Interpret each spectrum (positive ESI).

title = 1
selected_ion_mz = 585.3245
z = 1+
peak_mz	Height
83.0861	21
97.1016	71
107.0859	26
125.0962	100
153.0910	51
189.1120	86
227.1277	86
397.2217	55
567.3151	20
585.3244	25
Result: Best ion formula, uncertain: C30H49O11+. Elutes at 293 s.
Assigned peaks: 585.3244 = C30H49O11+ (precursor); 397.2217 = C21H33O7+; 227.1277 = C12H19O4+; 189.1120 = C9H17O4+; 153.0910 = C9H13O2+; 107.0859 = C8H11+; 97.1016 = C7H13+; 83.0861 = C6H11+

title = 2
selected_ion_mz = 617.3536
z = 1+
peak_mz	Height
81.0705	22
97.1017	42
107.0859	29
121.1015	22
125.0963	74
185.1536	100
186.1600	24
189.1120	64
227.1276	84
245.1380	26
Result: Best ion formula, uncertain: C31H53O12+. This ion alone may not settle the call. (p = 0.68). Elutes at 293 s.
Assigned peaks: 245.1380 = C12H21O5+; 227.1276 = C12H19O4+; 189.1120 = C9H17O4+; 185.1536 = C11H21O2+; 121.1015 = C9H13+; 107.0859 = C8H11+; 97.1017 = C7H13+; 81.0705 = C6H9+

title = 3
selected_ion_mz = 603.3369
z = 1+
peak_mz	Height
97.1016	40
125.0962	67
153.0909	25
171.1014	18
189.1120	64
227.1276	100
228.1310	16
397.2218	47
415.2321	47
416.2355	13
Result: Best ion formula, uncertain: C30H51O12+. Elutes at 294 s.
Assigned peaks: 415.2321 = C21H35O8+; 397.2218 = C21H33O7+; 227.1276 = C12H19O4+; 189.1120 = C9H17O4+; 171.1014 = C9H15O3+; 153.0909 = C9H13O2+; 97.1016 = C7H13+

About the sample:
Listed for the study as a whole: Homo sapiens, environmental samples
Mass spectrometer: Orbitrap (Q-Exactive)
Study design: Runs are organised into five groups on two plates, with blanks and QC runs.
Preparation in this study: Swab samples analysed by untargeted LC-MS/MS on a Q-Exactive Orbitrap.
Material: swab
